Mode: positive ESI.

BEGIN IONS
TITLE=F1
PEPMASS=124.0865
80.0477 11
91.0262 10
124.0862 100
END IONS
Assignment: Ion formula probably C6H10N3+. This scan alone may not settle the call. It comes off at 440 s.

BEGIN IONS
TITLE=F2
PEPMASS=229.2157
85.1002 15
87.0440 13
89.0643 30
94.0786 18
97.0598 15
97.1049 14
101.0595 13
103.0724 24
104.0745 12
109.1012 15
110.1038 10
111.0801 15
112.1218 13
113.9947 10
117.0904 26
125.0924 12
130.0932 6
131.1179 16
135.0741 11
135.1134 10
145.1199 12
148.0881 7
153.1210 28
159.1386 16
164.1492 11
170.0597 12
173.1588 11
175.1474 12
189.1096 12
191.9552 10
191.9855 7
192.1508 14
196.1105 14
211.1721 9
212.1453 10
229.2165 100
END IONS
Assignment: Composition C14H29O2+; not identified further. This scan alone may not settle the call. Some main peaks are unassigned, so the spectrum may be mixed. It comes off at 439 s.

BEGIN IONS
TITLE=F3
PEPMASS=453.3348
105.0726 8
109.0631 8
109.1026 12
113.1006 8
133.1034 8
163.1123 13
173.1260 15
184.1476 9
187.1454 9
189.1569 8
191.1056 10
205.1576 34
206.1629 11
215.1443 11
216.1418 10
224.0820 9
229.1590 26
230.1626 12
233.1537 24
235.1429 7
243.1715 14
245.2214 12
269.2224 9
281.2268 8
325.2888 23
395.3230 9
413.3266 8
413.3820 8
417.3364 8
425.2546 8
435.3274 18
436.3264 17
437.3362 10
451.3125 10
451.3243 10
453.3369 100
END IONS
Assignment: Composition C30H45O3+; not identified further. This scan alone may not settle the call. It comes off at 445 s.

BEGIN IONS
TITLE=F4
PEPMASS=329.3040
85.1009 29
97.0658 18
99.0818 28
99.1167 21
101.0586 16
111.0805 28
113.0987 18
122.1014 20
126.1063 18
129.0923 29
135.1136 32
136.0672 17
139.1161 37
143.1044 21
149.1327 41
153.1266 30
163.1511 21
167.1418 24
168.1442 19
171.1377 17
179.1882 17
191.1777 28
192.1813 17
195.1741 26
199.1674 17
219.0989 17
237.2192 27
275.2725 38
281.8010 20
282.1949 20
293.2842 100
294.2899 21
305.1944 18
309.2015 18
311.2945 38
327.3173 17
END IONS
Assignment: Ion formula probably C20H41O3+. Some main peaks are unassigned, so the spectrum may be mixed. It comes off at 441 s.

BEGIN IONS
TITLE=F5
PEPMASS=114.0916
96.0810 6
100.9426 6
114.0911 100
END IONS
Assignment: Ion formula probably C6H12NO+. This scan alone may not settle the call. It comes off at 443 s.

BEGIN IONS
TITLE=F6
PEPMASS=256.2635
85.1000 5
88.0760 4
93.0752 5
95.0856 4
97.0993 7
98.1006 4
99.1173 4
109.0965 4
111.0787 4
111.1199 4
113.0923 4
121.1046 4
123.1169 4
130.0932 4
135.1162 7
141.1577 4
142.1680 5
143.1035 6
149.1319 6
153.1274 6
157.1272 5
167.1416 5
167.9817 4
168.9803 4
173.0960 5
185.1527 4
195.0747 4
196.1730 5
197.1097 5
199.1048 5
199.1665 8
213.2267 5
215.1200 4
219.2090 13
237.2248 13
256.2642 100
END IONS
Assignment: Ion formula probably C16H34NO+. This scan alone may not settle the call. It comes off at 449 s.

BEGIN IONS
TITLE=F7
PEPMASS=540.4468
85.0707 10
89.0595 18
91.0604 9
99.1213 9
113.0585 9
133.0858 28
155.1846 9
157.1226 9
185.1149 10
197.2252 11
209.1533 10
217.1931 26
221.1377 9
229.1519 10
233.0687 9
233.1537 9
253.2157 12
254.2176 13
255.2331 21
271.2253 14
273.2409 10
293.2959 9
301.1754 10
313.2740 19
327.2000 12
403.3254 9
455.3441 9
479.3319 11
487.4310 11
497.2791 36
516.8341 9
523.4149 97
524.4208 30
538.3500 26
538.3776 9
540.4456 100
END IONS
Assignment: Ion formula probably C28H62NO8+. This scan alone may not settle the call. It comes off at 462 s.

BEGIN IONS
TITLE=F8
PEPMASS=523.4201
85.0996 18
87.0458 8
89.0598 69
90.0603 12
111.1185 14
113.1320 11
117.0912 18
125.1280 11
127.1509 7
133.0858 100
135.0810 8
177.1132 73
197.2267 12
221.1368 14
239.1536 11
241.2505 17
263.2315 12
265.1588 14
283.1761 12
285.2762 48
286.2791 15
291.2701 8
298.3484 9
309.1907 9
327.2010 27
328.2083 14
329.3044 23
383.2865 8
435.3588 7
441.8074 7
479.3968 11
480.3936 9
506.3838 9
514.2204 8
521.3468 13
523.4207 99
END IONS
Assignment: Tentatively CCCCCCCCCCCCCCOCCOCCOCCOCCOCCOCCOCCO or a related isomer (C28H58O8, [M+H]+). Likely class: Organooxygen compounds. It comes off at 458 s.
Peak formulas, by exact mass: 113.1320 C8H17+; 117.0912 C6H13O2+; 135.0810 C9H11O+; 197.2267 C14H29+; 283.1761 C12H27O7+; 309.1907 C14H29O7+; 327.2010 C14H31O8+; 329.3044 C20H41O3+; 479.3968 C26H55O7+ (loss of C2H4O); 523.4207 C28H59O8+ precursor
Candidates for C28H58O8 [M+H]+, with the chance of each: CCCCCCCCCCCCCCOCCOCCOCCOCCOCCOCCOCCO 0.42; something else 0.58

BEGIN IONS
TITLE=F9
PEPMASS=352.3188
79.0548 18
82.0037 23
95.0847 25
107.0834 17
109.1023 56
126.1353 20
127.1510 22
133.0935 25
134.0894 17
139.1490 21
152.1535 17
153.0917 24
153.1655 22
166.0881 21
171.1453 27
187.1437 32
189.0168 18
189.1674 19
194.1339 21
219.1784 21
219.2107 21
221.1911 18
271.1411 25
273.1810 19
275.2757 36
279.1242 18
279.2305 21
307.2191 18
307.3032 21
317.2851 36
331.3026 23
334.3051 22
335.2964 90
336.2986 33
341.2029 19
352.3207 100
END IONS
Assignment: Ion formula probably C22H42NO2+. This scan alone may not settle the call. It comes off at 441 s.

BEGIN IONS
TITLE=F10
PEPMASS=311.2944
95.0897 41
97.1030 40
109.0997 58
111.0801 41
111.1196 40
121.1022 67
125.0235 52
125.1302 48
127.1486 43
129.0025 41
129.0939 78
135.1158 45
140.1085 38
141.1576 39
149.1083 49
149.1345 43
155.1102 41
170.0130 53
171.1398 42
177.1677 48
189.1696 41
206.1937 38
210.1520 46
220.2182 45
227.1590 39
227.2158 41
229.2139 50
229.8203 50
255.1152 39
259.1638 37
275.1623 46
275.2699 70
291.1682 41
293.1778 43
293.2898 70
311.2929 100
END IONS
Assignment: Ion formula probably C20H39O2+. Some main peaks are unassigned, so the spectrum may be mixed. It comes off at 442 s.

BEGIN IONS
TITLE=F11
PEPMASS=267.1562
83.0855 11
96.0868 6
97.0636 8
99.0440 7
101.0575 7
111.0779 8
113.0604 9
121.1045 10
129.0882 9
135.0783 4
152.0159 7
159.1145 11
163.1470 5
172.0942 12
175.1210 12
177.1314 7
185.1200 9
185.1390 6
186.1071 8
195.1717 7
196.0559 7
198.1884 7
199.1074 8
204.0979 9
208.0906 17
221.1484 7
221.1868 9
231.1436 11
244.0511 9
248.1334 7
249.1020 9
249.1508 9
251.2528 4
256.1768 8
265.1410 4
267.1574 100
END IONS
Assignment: By mass alone: 113.0604 C6H9O2+, 83.0855 C6H11+. Formula: undetermined. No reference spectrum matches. It comes off at 444 s.

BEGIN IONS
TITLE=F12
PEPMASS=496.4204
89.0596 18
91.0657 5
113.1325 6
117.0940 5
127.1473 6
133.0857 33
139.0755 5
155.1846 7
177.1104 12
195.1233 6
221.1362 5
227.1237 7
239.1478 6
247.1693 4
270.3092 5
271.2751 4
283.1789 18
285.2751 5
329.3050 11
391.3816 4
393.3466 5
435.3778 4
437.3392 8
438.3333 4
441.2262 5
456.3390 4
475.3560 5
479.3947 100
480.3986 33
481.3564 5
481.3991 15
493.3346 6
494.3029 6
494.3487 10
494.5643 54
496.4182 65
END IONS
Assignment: C26H58NO7+; most likely C26H54O7 as [M+NH4]+. No structure assigned. It comes off at 462 s.

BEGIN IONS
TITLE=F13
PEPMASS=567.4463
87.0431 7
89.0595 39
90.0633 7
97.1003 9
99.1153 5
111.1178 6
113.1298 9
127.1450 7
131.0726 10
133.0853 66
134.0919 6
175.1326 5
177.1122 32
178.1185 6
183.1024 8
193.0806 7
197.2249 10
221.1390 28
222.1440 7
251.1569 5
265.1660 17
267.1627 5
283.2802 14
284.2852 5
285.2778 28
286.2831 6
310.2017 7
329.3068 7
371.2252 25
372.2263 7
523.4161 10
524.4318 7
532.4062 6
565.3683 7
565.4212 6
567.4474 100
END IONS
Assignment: Tentatively CCCCCCCCCCCCCCOCCOCCOCCOCCOCCOCCOCCOCCO or a related isomer (C30H62O9, [M+H]+). Likely class: Organooxygen compounds. It comes off at 457 s.
Peak formulas, by exact mass: 87.0431 C4H7O2+; 89.0595 C4H9O2+; 97.1003 C7H13+; 111.1178 C8H15+; 133.0853 C6H13O3+; 175.1326 C9H19O3+; 177.1122 C8H17O4+; 183.1024 C10H15O3+; 221.1390 C10H21O5+; 265.1660 C12H25O6+; 285.2778 C18H37O2+; 329.3068 C20H41O3+; 371.2252 C16H35O9+; 567.4474 C30H63O9+ precursor
Candidates for C30H62O9 [M+H]+, with the chance of each: CCCCCCCCCCCCCCOCCOCCOCCOCCOCCOCCOCCOCCO 0.29; something else 0.71

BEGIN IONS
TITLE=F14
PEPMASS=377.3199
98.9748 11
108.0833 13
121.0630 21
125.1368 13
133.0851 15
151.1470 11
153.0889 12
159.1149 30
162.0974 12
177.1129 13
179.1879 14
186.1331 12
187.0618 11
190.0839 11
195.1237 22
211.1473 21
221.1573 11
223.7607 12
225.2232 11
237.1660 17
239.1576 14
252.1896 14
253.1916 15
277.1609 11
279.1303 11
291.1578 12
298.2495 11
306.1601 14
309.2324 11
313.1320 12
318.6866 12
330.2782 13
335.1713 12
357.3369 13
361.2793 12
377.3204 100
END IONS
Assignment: Ion formula probably C28H41+. This scan alone may not settle the call. Some main peaks are unassigned, so the spectrum may be mixed. It comes off at 444 s.

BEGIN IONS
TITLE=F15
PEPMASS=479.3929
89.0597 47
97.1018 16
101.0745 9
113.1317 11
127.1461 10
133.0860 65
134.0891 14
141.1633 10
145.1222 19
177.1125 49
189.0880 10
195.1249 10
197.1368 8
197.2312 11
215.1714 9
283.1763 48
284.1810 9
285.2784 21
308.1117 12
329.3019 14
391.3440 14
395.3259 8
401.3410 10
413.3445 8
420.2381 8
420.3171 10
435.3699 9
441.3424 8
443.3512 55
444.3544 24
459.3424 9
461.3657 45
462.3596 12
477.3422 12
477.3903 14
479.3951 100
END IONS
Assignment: Ion formula probably C26H55O7+. It comes off at 461 s.

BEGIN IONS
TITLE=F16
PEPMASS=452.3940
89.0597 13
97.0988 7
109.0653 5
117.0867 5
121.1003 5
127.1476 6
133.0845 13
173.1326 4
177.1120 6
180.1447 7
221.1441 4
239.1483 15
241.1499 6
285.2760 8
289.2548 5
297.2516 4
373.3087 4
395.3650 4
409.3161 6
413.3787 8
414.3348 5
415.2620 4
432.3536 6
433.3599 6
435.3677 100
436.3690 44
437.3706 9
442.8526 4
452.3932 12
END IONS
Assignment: C24H54NO6+; most likely C24H50O6 as [M+NH4]+. No structure assigned. Likely class: Organooxygen compounds. This scan alone may not settle the call. It comes off at 463 s.
Peak formulas, by exact mass: 109.0653 C7H9O+; 121.1003 C9H13+; 127.1476 C9H19+; 173.1326 C13H17+; 239.1483 C10H23O6+; 435.3677 C24H51O6+ (loss of NH3); 452.3932 C24H54NO6+ precursor
Candidates for C24H50O6 [M+NH4]+, with the chance of each: CCCCCCCCCCCCCCOCCOCCOCCOCCOCCO 0.42; something else 0.58

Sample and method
Listed for the study as a whole: Homo sapiens, environmental samples
MS platform: maXis
Preparation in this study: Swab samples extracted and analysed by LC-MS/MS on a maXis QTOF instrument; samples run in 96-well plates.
This injection: material: house floor surface
Study: Amazon skin and environmental samples
